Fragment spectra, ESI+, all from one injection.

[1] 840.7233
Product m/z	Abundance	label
184.038	45	C11H6NO2+
564.582	14
565.597	15
566.490	10
567.518	11
648.777	12
654.613	17
655.607	540
656.677	18
657.727	37
658.747	34
659.746	73	C47H95+
660.703	356	C45H90NO+
661.719	20
662.832	17
676.752	10
677.703	39
678.712	183	C45H92NO2+
679.683	23
699.682	41	C44H91O5+
763.620	22
780.681	430
781.670	1000
782.671	162
793.567	52
822.745	961
823.455	74
Assignment: Tentatively the lipid HexCer 44:1;O2 (C50H97NO8, [M+H]+). Elutes at 60.8 min.

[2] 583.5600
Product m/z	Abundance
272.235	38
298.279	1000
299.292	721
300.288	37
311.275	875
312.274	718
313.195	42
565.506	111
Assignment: Best ion formula, uncertain: C37H75O4+. A better scan would help confirm this. Elutes at 60.2 min.

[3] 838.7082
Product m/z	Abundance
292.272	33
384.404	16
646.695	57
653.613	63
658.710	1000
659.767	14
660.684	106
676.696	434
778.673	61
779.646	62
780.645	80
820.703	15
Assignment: Ion formula C50H96NO8+; adduct and structure open. A better scan would help confirm this. Elutes at 59.9 min.

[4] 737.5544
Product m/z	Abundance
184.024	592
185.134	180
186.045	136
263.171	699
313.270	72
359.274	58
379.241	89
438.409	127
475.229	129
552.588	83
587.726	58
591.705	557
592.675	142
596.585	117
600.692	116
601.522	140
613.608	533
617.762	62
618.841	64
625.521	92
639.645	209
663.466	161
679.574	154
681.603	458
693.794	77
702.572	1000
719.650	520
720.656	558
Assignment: Best ion formula, uncertain: C42H78N2O6P+. A better scan would help confirm this. Elutes at 60.1 min.

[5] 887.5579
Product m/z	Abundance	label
265.021	17
269.246	24
282.971	388
283.843	14
341.276	46	C22H38NaO+
343.271	35
503.476	12
603.368	13
605.529	248
626.617	11
627.563	1000
628.463	23
645.612	57
786.480	22
828.737	14
869.691	34
870.739	13
Assignment: Ion C45H85NaO13P+, likely [M+Na]+ of C45H85O13P; structure open. A better scan would help confirm this. Elutes at 59.8 min.

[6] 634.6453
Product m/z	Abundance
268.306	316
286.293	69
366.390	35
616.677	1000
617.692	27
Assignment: Ion formula C42H84NO2+; adduct and structure open. A better scan would help confirm this. Some main peaks are unassigned, so the spectrum may be mixed. Elutes at 59.9 min.

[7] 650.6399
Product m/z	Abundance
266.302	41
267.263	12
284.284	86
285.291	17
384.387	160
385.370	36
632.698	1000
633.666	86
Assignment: Best ion formula, uncertain: C42H84NO3+. Elutes at 60.7 min.

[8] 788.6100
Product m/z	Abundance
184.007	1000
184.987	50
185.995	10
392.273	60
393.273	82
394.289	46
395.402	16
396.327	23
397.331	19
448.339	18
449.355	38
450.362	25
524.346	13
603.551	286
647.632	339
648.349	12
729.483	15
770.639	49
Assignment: Best ion formula, uncertain: C44H87NO8P+. A better scan would help confirm this. Elutes at 60.0 min.

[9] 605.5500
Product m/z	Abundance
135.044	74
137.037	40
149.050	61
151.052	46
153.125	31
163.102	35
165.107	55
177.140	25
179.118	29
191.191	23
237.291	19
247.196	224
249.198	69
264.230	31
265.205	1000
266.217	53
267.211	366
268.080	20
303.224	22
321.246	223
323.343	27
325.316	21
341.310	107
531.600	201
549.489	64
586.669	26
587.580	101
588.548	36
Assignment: Best ion formula, uncertain: C39H73O4+. A better scan would help confirm this. Elutes at 60.4 min.

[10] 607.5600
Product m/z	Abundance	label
93.069	14
95.085	507	C7H11+
96.088	16
97.101	292	C7H13+
99.080	11
99.116	11
109.101	378	C8H13+
110.104	15
111.116	165	C8H15+
121.100	29	C9H13+
123.116	229	C9H15+
125.132	36	C9H17+
135.116	27	C10H15+
137.132	110	C10H17+
151.147	43	C11H19+
165.163	27	C12H21+
179.179	16
193.194	14
249.256	49	C18H33+
265.250	13
266.255	15
266.283	10
267.267	126	C18H35O+
340.356	11
439.201	40
495.262	126
551.325	40
607.561	1000	C39H75O4+ (precursor)
Assignment: Ion formula C39H75O4+; adduct and structure open. Likely class: Glycerolipids. Elutes at 60.2 min.

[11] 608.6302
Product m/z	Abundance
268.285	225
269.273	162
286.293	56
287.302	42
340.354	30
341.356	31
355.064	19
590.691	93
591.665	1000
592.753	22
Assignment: Ion formula C40H82NO2+; adduct and structure open. A better scan would help confirm this. Some main peaks are unassigned, so the spectrum may be mixed. Elutes at 60.6 min.

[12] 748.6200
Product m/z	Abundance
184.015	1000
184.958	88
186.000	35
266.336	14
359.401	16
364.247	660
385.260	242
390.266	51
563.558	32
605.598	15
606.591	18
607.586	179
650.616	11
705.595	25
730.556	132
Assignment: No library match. Ranked ion formulas (unconfirmed): C49H82NO4+ (77% of fragment height). Elutes at 60.7 min.

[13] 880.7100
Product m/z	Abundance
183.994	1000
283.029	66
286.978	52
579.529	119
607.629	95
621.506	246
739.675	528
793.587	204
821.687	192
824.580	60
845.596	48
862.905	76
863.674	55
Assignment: Best ion formula, uncertain: C52H99NO7P+. A better scan would help confirm this. Elutes at 59.8 min.

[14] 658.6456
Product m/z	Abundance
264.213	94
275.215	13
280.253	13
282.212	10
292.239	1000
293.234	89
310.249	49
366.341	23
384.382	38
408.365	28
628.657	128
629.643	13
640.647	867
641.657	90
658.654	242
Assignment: Best ion formula, uncertain: C44H84NO2+. A better scan would help confirm this. Elutes at 60.1 min.

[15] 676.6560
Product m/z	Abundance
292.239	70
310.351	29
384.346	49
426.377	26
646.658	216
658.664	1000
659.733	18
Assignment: Ion formula C44H86NO3+; adduct and structure open. A better scan would help confirm this. Some main peaks are unassigned, so the spectrum may be mixed. Elutes at 60.1 min.

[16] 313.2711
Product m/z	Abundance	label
95.085	125	C7H11+
97.101	40	C7H13+
103.075	19	C5H11O2+
109.100	89	C8H13+
111.116	13	C8H15+
117.090	10	C6H13O2+
123.116	51	C9H15+
125.132	7	C9H17+
131.106	6	C7H15O2+
135.116	6	C10H15+
137.131	20	C10H17+
151.147	9	C11H19+
165.163	6	C12H21+
187.168	5	C11H23O2+
221.225	8	C16H29+
239.235	39	C16H31O+
257.246	126	C16H33O2+
313.272	1000	C19H37O3+ (precursor)
Assignment: Best ion formula, uncertain: C19H37O3+. A better scan would help confirm this. Elutes at 60.3 min.

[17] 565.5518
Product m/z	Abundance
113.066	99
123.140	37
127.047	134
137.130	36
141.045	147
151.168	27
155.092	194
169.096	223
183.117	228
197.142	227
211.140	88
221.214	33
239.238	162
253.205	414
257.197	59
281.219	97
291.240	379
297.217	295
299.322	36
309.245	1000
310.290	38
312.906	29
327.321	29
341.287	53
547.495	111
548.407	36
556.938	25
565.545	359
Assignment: Best ion formula, uncertain: C37H73O3+. Another ion of the same compound would help confirm this. Some main peaks are unassigned, so the spectrum may be mixed. Elutes at 60.1 min.

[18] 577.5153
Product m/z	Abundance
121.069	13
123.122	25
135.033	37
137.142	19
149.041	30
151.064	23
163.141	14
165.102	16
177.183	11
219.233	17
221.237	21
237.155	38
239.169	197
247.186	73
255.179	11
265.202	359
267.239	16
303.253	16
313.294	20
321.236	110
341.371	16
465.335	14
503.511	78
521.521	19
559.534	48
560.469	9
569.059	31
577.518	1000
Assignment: Ion formula C37H69O4+; adduct and structure open. A better scan would help confirm this. Elutes at 60.1 min.

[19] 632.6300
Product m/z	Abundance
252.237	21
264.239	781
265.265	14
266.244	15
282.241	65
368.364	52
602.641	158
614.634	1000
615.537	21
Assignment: Ion formula C42H82NO2+; adduct and structure open. A better scan would help confirm this. Some main peaks are unassigned, so the spectrum may be mixed. Elutes at 60.6 min.

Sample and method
Source: Homo sapiens
Instrument: LTQ Orbitrap Velos
Preparation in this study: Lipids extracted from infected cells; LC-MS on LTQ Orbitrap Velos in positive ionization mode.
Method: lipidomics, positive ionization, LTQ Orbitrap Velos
Treatment: icSARS-CoV delta ORF6 mutant infection
Time: 36 h post-infection
Material: cells
Dose: MOI 5
Strain: 2B4
Dataset: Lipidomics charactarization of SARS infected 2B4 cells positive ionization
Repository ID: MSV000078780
